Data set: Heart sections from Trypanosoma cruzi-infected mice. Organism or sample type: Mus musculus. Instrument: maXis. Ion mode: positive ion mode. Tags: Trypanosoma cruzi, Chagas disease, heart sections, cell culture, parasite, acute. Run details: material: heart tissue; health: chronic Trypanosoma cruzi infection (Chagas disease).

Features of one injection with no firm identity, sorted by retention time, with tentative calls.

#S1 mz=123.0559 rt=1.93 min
strong (>30%): 80.0497 [C5H6N+ (HNCO lost)] 123.0557 [C6H7N2O+ (precursor)]
medium (5-30%): 78.0343 [C5H4N+ (CH3NO lost)] 96.0442 [C5H6NO+ (HCN lost)] 106.0306
Assignment: [M+H]+ of C6H6N2O, probably Nicotinamide, NC(=O)c1cccnc1. Class: Pyridines and derivatives.
Structure candidates for C6H6N2O [M+H]+, most likely first: 0.90 Nicotinamide, NC(=O)c1cccnc1; 0.10 something else

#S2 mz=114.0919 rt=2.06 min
strong (>30%): 114.0917 [C6H12NO+ (precursor)]
medium (5-30%): 79.0530 [C6H7+ (H2O + NH3 lost)] 90.9464 96.0807 [C6H10N+ (H2O lost)] 97.0681
weak (<5%): 86.0961 [C5H12N+ (CO lost)]
Assignment: Tentatively Caprolactam, OC1=NCCCCC1 (C6H11NO, [M+H]+). A better scan would help confirm this.
Structure candidates for C6H11NO [M+H]+, most likely first: 0.62 Caprolactam, OC1=NCCCCC1; 0.03 Cyclohexanone oxime, ON=C1CCCCC1; 0.35 something else

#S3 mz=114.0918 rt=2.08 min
strong (>30%): 114.0924 [C6H12NO+ (precursor)]
medium (5-30%): 79.0552 [C6H7+ (H2O + NH3 lost)] 86.0972 [C5H12N+ (CO lost)] 90.9494 95.0506 96.0117 96.0820 [C6H10N+ (H2O lost)] 97.0667 [C6H9O+ (NH3 lost)]
Assignment: Tentatively Caprolactam, OC1=NCCCCC1 (C6H11NO, [M+H]+). A better scan would help confirm this.
Structure candidates for C6H11NO [M+H]+, most likely first: 0.63 Caprolactam, OC1=NCCCCC1; 0.03 Cyclohexanone oxime, ON=C1CCCCC1; 0.34 something else

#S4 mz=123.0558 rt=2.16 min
strong (>30%): 80.0497 [C5H6N+ (HNCO lost)] 123.0555 [C6H7N2O+ (precursor)]
medium (5-30%): 78.0316 96.0439 [C5H6NO+ (HCN lost)]
weak (<5%): 106.0276 [C6H4NO+ (NH3 lost)]
Assignment: [M+H]+ of C6H6N2O, probably Nicotinamide, NC(=O)c1cccnc1. Class: Pyridines and derivatives.
Structure candidates for C6H6N2O [M+H]+, most likely first: 0.90 Nicotinamide, NC(=O)c1cccnc1; 0.10 something else

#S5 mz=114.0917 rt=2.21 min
strong (>30%): 114.0925 [C6H12NO+ (precursor)]
medium (5-30%): 96.0797 [C6H10N+ (H2O lost)]
weak (<5%): 79.0507 80.0467
Assignment: Ion C6H12NO+, likely [M+H]+ of C6H11NO; structure open.

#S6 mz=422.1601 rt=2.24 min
strong (>30%): 76.0224 [C2H6NS+] 84.0445 [C4H6NO+] 97.0654 [C6H9O+] 179.0500 308.0906
medium (5-30%): 85.0403 [C3H5N2O+] 86.9884 88.0229 [C3H6NS+] 95.0485 [C6H7O+] 114.0389 [C5H8NS+] 116.0163 [C4H6NOS+] 121.0928 130.0531 131.0487 [C9H7O+] 154.0669 [C11H8N+] 162.0252 177.0320 [C5H9N2O3S+] 196.0749 245.0648 286.8908 290.9946 420.1495
Assignment: Ion C16H28N3O8S+, likely [M+H]+ of C16H27N3O8S; structure open. Class: Carboxylic acids and derivatives.
Structure candidates for C16H27N3O8S [M+H]+, most likely first: 0.11 CCC(O)C(CC=O)SCC(NC(=O)CCC(N)C(=O)O)C(=O)NCC(=O)O (in silico); 0.89 something else

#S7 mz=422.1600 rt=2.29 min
strong (>30%): 76.0220 [C2H6NS+] 84.0445 [C4H6NO+] 97.0647 [C6H9O+] 116.0171 [C4H6NOS+]
medium (5-30%): 79.0545 [C6H7+] 83.0576 84.0799 [C5H10N+] 85.0116 [C4H5S+] 85.0403 [C3H5N2O+] 86.0609 [C4H8NO+] 86.9918 98.0671 129.0365 [C6H9OS+] 130.0504 [C5H8NO3+] 131.0451 [C4H7N2O3+] 142.0341 154.0691 [C8H12NS+] 162.0233 [C5H8NO3S+] 177.0317 179.0489 233.0592 [C8H13N2O4S+ (C8H15NO4 lost)] 308.0959 [C15H18NO4S+ (CH10N2O4 lost)]
Assignment: Ion C16H28N3O8S+, likely [M+H]+ of C16H27N3O8S; structure open. Class: Carboxylic acids and derivatives.

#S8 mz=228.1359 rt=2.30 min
strong (>30%): 79.0543 [C6H7+ (C4H11N3O3 lost)] 114.0911 [C6H12NO+ (C4H6N2O2 lost)] 150.1020 [C8H12N3+ (C2H6O3 lost)] 196.1087 [C9H14N3O2+ (CH4O lost)]
medium (5-30%): 74.9531 80.0526 81.0574 81.0678 82.0679 84.0418 97.0724 107.0627 108.9585 109.0771 [C6H9N2+ (C4H9NO3 lost)] 119.0352 135.0732 142.0874 [C7H12NO2+ (C3H6N2O lost)] 151.0811 154.9641 166.0483 172.9516 193.0672
Assignment: Tentative composition C10H18N3O3+. A better scan would help confirm this.

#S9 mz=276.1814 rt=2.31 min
strong (>30%): 85.0286 [C4H5O2+ (C9H21NO3 lost)]
medium (5-30%): 84.0811 [C5H10N+ (C8H16O5 lost)] 91.0551 [C7H7+ (C6H19NO5 lost)] 103.0382 [C4H7O3+ (C9H19NO2 lost)] 123.1141 127.0333 140.0325 144.0998 205.9747 206.0927 239.1476 276.1828 [C13H26NO5+ (precursor)]
weak (<5%): 85.0916 118.9419 119.0860 [C9H11+ (C4H15NO5 lost)] 157.0572 158.0960 [C11H12N+ (C2H14O5 lost)] 182.0483 195.0955 198.1360 207.1141 214.9428
Assignment: Tentative composition C13H26NO5+.

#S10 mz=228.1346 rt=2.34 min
strong (>30%): 114.0910 [C6H12NO+ (C4H6N2O2 lost)] 150.1032 [C8H12N3+ (C2H6O3 lost)] 196.1094 [C9H14N3O2+ (CH4O lost)]
medium (5-30%): 80.0491 [C5H6N+ (C5H12N2O3 lost)] 82.0651 [C5H8N+ (C5H10N2O3 lost)] 84.0798 [C5H10N+ (C5H8N2O3 lost)] 105.0709 [C8H9+ (C2H9N3O3 lost)] 109.0755 [C6H9N2+ (C4H9NO3 lost)] 137.0952 151.1065
weak (<5%): 92.0493 [C6H6N+ (C4H12N2O3 lost)] 110.0677 121.0886 123.0933 [C7H11N2+ (C3H7NO3 lost)] 138.0957 152.1142 169.0745 196.0801
Assignment: Tentative composition C10H18N3O3+. A better scan would help confirm this.

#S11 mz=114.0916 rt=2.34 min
strong (>30%): 114.0914 [C6H12NO+ (precursor)]
medium (5-30%): 79.0542 [C6H7+ (H2O + NH3 lost)] 96.0793
weak (<5%): 80.0587 85.0641 [C5H9O+ (CH3N lost)] 86.0341 86.0595 [C4H8NO+ (C2H4 lost)] 86.0707 86.0961 [C5H12N+ (CO lost)] 90.9467 97.0660 [C6H9O+ (NH3 lost)] 105.0443 108.9555
Assignment: Ion C6H12NO+, likely [M+H]+ of C6H11NO; structure open. A better scan would help confirm this.
Structure candidates for C6H11NO [M+H]+, most likely first: 0.27 Cyclohexanone oxime, ON=C1CCCCC1; 0.08 Caprolactam, OC1=NCCCCC1; 0.65 something else

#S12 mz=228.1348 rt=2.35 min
strong (>30%): 114.0914 [C6H12NO+ (C4H6N2O2 lost)] 150.1029 [C8H12N3+ (C2H6O3 lost)] 196.1091 [C9H14N3O2+ (CH4O lost)]
medium (5-30%): 79.0555 [C6H7+ (C4H11N3O3 lost)] 94.0664 [C6H8N+ (C4H10N2O3 lost)] 105.0467 109.0759 [C6H9N2+ (C4H9NO3 lost)] 118.9423 122.0831 [C4H12NO3+ (C6H6N2 lost)] 125.0689 151.1071
weak (<5%): 96.0779 108.0655 [C3H10NO3+ (C7H8N2 lost)] 121.0733 135.0816 [C9H11O+ (CH7N3O2 lost)] 197.1118
Assignment: Tentative composition C10H18N3O3+. A better scan would help confirm this.

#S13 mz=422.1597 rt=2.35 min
strong (>30%): 76.0210 [C2H6NS+] 84.0442 [C4H6NO+] 84.0809 [C5H10N+] 86.0965 [C5H12N+] 97.0641 [C6H9O+] 177.0356
medium (5-30%): 79.0549 [C6H7+] 85.0410 [C3H5N2O+] 86.0624 93.0709 [C7H9+] 102.0536 [C4H8NO2+] 110.0728 116.0157 [C4H6NOS+] 129.1022 [C6H13N2O+] 130.0501 [C5H8NO3+] 136.0768 [C8H10NO+] 142.0295 159.0805 [C11H11O+] 179.0487 184.0751 188.0764 233.0602 [C8H13N2O4S+ (C8H15NO4 lost)]
Assignment: Ion C16H28N3O8S+, likely [M+H]+ of C16H27N3O8S; structure open. Class: Carboxylic acids and derivatives.

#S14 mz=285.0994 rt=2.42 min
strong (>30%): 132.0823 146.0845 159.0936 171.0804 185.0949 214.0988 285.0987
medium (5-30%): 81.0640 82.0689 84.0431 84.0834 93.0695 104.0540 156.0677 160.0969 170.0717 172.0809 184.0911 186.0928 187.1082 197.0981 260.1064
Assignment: Ranked ion formulas (unconfirmed): C12H18N2O4P+ 0.14.

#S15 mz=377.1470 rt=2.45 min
strong (>30%): 172.0864 [C10H10N3+] 198.0665 [C11H8N3O+ (C6H13NO5 lost)] 243.0875 377.1445 [C17H21N4O6+ (precursor)]
medium (5-30%): 84.0825 [C5H10N+] 96.0464 98.9850 104.1083 [C5H14NO+] 120.0808 [C8H10N+] 145.0762 [C9H9N2+] 157.0602 [C6H9N2O3+] 157.0794 170.0717 [C10H8N3+] 183.1061 184.0829 [C5H14NO6+ (C12H7N3 lost)] 190.0964 [C10H12N3O+ (C7H9NO5 lost)] 197.0952 200.0608 201.0835 216.0802 [C16H10N+ (CH11N3O6 lost)] 221.0910 [C11H13N2O3+ (C6H8N2O3 lost)] 244.1000
Assignment: [M+H]+ of C17H20N4O6, probably Riboflavin, Cc1cc2nc3c(=O)[nH]c(=O)nc-3n(CC(O)C(O)C(O)CO)c2cc1C. Class: Pteridines and derivatives.
Structure candidates for C17H20N4O6 [M+H]+, most likely first: 0.76 Riboflavin, Cc1cc2nc3c(=O)[nH]c(=O)nc-3n(CC(O)C(O)C(O)CO)c2cc1C; 0.08 Cc1cc2nc3[nH]c(=O)n(CC(O)C(O)C(O)CO)c(=O)c3nc2cc1C; 0.07 Cc1cc2nc(-c3nnco3)c(=O)n(CC(O)C(O)C(O)CO)c2cc1C; 0.09 something else

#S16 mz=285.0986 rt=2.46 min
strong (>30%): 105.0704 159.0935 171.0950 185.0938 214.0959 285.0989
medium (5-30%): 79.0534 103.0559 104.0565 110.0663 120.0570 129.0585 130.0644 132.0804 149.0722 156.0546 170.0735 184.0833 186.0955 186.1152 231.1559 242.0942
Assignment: Neutral losses: HNCO to 242.0942, C5H7NO3 to 156.0546. Fragments with one fitting formula: 105.0704 C8H9+. Ranked ion formulas (unconfirmed): C14H13N4O3+ 0.26.

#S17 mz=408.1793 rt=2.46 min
strong (>30%): 84.0798 [C5H10N+] 86.0966 [C5H12N+] 125.0012 [C2H6O4P+] 184.0750
medium (5-30%): 79.0549 [C6H7+] 84.0438 [C4H6NO+] 87.0985 91.0546 [C7H7+] 95.0517 95.0624 97.0654 [C6H9O+] 98.9843 [H4O4P+] 103.0555 [C8H7+] 104.1100 105.0484 110.0705 116.9955 117.0733 129.1038 136.0799 159.0891 408.1843
Assignment: Tentative composition C17H31NO8P+.

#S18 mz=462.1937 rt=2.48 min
strong (>30%): 76.0219 [C2H6NS+] 84.0447 [C4H6NO+] 84.0818 [C5H10N+] 86.0958 [C5H12N+] 116.0157 [C4H6NOS+] 120.0796 [C8H10N+] 177.0353 179.0507 308.0935 [C10H18N3O6S+ (C9H14O2 lost)]
medium (5-30%): 81.0690 [C6H9+] 86.9905 [C3H3OS+] 93.0698 [C7H9+] 95.0857 [C7H11+] 97.0687 110.0707 [C5H8N3+] 125.0021 125.0298 130.0497 [C5H8NO3+] 142.0316 [C6H8NOS+] 162.0258 184.0740 [C4H14N3O3S+] 444.1848 [C19H30N3O7S+ (H2O lost)]
Assignment: Tentative composition C19H32N3O8S+. Class: Carboxylic acids and derivatives.

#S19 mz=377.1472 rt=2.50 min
strong (>30%): 172.0889 216.0790 243.0883 377.1479 [C17H21N4O6+ (precursor)]
medium (5-30%): 84.0435 84.0815 [C5H10N+] 86.0067 86.0956 [C5H12N+] 91.0554 [C7H7+] 103.0557 [C8H7+] 108.0440 [C6H6NO+] 120.0835 130.0793 137.0602 [C8H9O2+] 139.0918 142.0854 145.0785 185.0923 [C8H13N2O3+ (C9H8N2O3 lost)] 190.0976 [C10H12N3O+ (C7H9NO5 lost)] 198.0706 [C4H12N3O6+ (C13H9N lost)] 219.9833 357.1204
Assignment: [M+H]+ of C17H20N4O6, probably Riboflavin, Cc1cc2nc3c(=O)[nH]c(=O)nc-3n(CC(O)C(O)C(O)CO)c2cc1C. Class: Pteridines and derivatives.
Structure candidates for C17H20N4O6 [M+H]+, most likely first: 0.80 Riboflavin, Cc1cc2nc3c(=O)[nH]c(=O)nc-3n(CC(O)C(O)C(O)CO)c2cc1C; 0.07 Cc1cc2nc3[nH]c(=O)n(CC(O)C(O)C(O)CO)c(=O)c3nc2cc1C; 0.05 Cc1ccc2c(nc3c(=O)[nH]c(=O)nc-3n2CC(O)C(O)C(O)CO)c1C; 0.08 something else

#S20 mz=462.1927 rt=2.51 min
strong (>30%): 76.0219 [C2H6NS+] 84.0445 [C4H6NO+] 130.0509 [C5H8NO3+] 142.0326 [C6H8NOS+] 179.0496 308.0928 [C10H18N3O6S+ (C9H14O2 lost)]
medium (5-30%): 79.0549 [C6H7+] 84.0805 [C5H10N+] 85.0447 86.0984 91.0549 [C7H7+] 92.0147 95.0847 [C7H11+] 116.0165 [C4H6NOS+] 124.9998 [C4HN2O3+] 125.0302 127.0345 131.0426 162.0207 [C5H8NO3S+] 177.0351 184.0742 233.0597
Assignment: Tentative composition C19H32N3O8S+. Class: Carboxylic acids and derivatives.

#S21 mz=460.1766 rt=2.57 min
strong (>30%): 76.0217 [C2H6NS+] 84.0444 [C4H6NO+] 85.0400 [C3H5N2O+] 93.0708 [C7H9+] 131.0462 [C4H7N2O3+] 177.0344
medium (5-30%): 76.0375 79.0543 [C6H7+] 91.0554 [C7H7+] 94.0729 95.0492 [C6H7O+] 105.0466 [C6H5N2+] 107.0873 [C8H11+] 111.0806 [C7H11O+] 113.0352 [C4H5N2O2+] 116.0160 [C4H6NOS+] 130.0508 [C5H8NO3+] 145.0629 162.0241 179.0499 185.0383 460.1812 [C19H30N3O8S+ (precursor)]
Assignment: Tentative composition C19H30N3O8S+.
Structure candidates for C19H29N3O8S [M+H]+, most likely first: 0.10 CCC=CC=CC(CC(=O)O)SCC(NC(=O)CCC(N)C(=O)O)C(=O)NCC(=O)O (in silico); 0.90 something else

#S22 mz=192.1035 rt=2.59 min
strong (>30%): 192.1026 [C11H14NO2+ (precursor)]
medium (5-30%): 87.0443 [C4H7O2+ (C7H7N lost)] 91.0542 [C7H7+ (C4H7NO2 lost)] 94.0604 95.0443 107.0726 109.0634 117.0687 [C9H9+ (C2H5NO2 lost)] 122.0572 131.0479 [C9H7O+ (C2H7NO lost)] 134.0609 [C8H8NO+ (C3H6O lost)] 135.0826 139.0639 149.0870 150.0923 [C9H12NO+ (C2H2O lost)] 156.9925 175.0603
weak (<5%): 81.0678
Assignment: Composition C11H14NO2+; not identified further. A better scan would help confirm this.
